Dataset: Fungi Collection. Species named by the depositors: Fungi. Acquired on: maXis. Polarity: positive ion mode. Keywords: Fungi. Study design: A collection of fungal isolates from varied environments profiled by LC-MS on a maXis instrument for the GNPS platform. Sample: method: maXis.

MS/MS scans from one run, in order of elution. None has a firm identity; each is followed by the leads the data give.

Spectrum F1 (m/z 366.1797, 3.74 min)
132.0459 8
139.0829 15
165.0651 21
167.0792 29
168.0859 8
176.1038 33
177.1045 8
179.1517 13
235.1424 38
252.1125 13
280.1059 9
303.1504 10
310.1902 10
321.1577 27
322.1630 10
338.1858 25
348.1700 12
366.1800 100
Precursor loses H2O to 348.1700, CO to 338.1858, CH3NO to 321.1577. Tentatively Brevianamide A, CC1(C)C2CC34CCCN3C(=O)C2(CC12Nc1ccccc1C2=O)N=C4O (C21H23N3O3, [M+H]+). Confidence 0.54.
Possible structures for C21H23N3O3 [M+H]+ (probability): 54% Brevianamide A, CC1(C)C2CC34CCCN3C(=O)C2(CC12Nc1ccccc1C2=O)N=C4O | 6% Brevianamide C, CC(C)C1CC23CCCN2C(=O)C1(C=C1Nc2ccccc2C1=O)NC3=O | 5% Brevianamide Y, CC1(C)C2CC34CCCN3C(=O)C2(CC12C(=O)Nc1ccccc12)NC4=O | 4% C=CC(C)(C)C12Nc3ccccc3C1(O)CC1C(=O)N3CCC=C3C(=O)N12 | 31% something else

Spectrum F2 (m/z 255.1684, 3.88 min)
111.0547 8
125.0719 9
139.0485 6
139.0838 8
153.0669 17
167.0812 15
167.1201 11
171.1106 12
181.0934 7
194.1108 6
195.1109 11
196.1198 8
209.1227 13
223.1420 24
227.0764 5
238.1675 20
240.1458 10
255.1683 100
Precursor loses CH4O to 223.1420. Ranked ion formulas (unconfirmed): C13H23N2O3+, score 0.11. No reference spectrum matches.

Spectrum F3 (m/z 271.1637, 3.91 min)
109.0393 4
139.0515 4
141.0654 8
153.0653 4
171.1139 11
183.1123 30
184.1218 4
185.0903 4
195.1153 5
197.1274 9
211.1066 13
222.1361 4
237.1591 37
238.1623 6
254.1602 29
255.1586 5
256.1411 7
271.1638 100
Ranked ion formulas (unconfirmed): C13H23N2O4+, score 0.28. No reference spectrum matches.

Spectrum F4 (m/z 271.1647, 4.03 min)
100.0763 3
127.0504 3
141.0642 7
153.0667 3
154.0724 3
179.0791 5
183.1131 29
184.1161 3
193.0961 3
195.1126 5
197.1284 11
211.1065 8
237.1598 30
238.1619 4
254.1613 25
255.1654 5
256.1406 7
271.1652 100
Ranked ion formulas (unconfirmed): C13H23N2O4+, score 0.41. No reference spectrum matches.

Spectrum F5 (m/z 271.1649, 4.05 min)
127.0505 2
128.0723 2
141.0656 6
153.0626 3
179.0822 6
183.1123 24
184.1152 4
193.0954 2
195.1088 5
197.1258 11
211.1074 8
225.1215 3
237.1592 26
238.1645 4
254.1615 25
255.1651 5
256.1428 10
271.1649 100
Precursor loses C2H6O to 225.1215. Ranked ion formulas (unconfirmed): C13H23N2O4+, score 0.25. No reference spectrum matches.

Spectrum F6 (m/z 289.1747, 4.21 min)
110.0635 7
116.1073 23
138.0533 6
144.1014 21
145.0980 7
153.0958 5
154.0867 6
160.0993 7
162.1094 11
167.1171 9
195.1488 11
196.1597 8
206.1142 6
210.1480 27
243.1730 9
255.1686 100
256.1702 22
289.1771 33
Ranked ion formulas (unconfirmed): C13H25N2O5+, score 0.54. If right, neutral C13H24N2O5, [M+H]+. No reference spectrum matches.

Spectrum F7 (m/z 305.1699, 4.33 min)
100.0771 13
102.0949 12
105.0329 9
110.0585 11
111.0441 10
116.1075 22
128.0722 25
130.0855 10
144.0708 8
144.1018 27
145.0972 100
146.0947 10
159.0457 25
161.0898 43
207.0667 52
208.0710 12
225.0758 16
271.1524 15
Small ions: 128.0722 C6H10NO2+, 100.0771 C5H10NO+. Formula: undetermined. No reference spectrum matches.

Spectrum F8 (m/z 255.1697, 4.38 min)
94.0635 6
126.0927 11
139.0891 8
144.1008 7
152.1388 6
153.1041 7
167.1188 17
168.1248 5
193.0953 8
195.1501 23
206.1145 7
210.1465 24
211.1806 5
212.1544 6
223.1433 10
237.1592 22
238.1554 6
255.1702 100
Precursor loses H2O to 237.1592, CH4O to 223.1433, CO2 to 211.1806, C2H4O2 to 195.1501. Ranked ion formulas (unconfirmed): C13H23N2O3+, score 0.89. If right, neutral C13H22N2O3, [M+H]+. If C13H23N2O3+: fragments: 237.1592 C13H21N2O2+, 210.1465 C12H20NO2+, 195.1501 C11H19N2O+, 167.1188 C9H15N2O+. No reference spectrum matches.

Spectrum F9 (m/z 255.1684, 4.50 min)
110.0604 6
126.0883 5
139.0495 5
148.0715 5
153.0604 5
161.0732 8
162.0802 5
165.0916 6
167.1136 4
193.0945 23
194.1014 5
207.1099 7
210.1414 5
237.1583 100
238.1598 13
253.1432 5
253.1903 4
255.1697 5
Precursor loses H2O to 237.1583. Ranked ion formulas (unconfirmed): C13H23N2O3+, score 0.87. If right, neutral C13H22N2O3, [M+H]+. If C13H23N2O3+: fragments: 237.1583 C13H21N2O2+, 165.0916 C10H13O2+, 139.0495 C6H7N2O2+, 110.0604 C6H8NO+. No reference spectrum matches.

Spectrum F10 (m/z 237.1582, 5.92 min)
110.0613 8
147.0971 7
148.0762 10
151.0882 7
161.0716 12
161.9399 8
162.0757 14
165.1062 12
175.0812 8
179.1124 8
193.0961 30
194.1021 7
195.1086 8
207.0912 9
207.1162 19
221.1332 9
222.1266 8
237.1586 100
Formula: undetermined. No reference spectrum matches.

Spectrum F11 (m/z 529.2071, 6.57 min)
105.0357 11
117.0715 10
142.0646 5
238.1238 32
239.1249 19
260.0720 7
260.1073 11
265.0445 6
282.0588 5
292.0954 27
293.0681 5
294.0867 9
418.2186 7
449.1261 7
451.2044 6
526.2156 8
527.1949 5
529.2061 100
Likely Asperphenamate, O=C(NC(COC(=O)C(Cc1ccccc1)NC(=O)c1ccccc1)Cc1ccccc1)c1ccccc1 (C32H30N2O4, [M+Na]+). Confidence 0.74.
Possible structures for C32H30N2O4 [M+Na]+ (probability): 74% Asperphenamate, O=C(NC(COC(=O)C(Cc1ccccc1)NC(=O)c1ccccc1)Cc1ccccc1)c1ccccc1 | 26% something else

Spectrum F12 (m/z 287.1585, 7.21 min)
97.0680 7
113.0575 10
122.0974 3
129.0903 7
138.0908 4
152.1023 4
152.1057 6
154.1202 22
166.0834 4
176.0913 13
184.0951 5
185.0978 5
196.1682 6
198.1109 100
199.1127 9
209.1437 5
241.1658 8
Ranked ion formulas (unconfirmed): C13H23N2O5+, score 0.19. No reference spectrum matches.

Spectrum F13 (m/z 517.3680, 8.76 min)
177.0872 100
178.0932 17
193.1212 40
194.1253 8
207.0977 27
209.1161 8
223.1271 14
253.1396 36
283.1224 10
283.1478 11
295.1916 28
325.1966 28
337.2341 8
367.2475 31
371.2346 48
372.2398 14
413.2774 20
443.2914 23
Tentative composition C24H49N6O6+. Confidence 0.70.
Possible structures for C24H48N6O6 [M+H]+ (probability): 15% CCCCOCN(COC)c1nc(N(COC)COCCCC)nc(N(COC)COCCCC)n1 | 85% something else

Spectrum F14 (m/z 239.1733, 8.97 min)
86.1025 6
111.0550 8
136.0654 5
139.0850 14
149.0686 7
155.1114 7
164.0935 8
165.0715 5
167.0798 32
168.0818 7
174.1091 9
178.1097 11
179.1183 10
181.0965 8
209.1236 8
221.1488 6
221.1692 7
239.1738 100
Ranked ion formulas (unconfirmed): C13H23N2O2+, score 0.14. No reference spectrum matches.

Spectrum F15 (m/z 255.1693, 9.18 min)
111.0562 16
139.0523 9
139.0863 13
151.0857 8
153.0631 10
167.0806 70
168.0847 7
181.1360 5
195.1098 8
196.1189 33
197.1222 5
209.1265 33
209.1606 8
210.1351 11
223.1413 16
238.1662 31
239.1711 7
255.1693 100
Precursor loses C2H6O to 209.1265. Fragment formulas: 209.1265 C11H17N2O2+, 167.0806 C8H11N2O2+. Tentative composition C13H23N2O3+. Confidence 0.62.
Possible structures for C13H22N2O3 [M+H]+ (probability): 18% COc1c(CC(C)C)[nH]c(=O)c(CC(C)C)[n+]1[O-] | 15% 1-hydroxy-5-methoxy-3,6-bis(2-methylpropyl)pyrazin-2-one, COc1nc(CC(C)C)c(=O)n(O)c1CC(C)C | 3% Cc1c(CC(C)C)[n+]([O-])c(O)c(CC(C)C)[n+]1[O-] (in silico) | 64% something else

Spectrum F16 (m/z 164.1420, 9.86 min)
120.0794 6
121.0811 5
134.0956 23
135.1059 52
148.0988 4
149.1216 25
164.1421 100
Tentative composition C11H18N+. This scan alone may not settle the call.

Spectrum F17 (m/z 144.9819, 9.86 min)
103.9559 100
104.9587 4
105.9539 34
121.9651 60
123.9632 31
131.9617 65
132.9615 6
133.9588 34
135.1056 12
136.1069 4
Likely inorganic or metal-containing ion. Confidence 0.80.

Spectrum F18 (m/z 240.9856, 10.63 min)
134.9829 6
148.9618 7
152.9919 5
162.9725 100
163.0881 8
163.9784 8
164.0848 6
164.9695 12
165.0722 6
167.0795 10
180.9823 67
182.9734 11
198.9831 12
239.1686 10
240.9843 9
Likely inorganic or metal-containing ion. Confidence 0.80.

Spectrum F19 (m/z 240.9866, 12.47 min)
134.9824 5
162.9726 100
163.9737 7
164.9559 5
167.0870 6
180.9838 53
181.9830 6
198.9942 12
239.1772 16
Likely inorganic or metal-containing ion. Confidence 0.80.
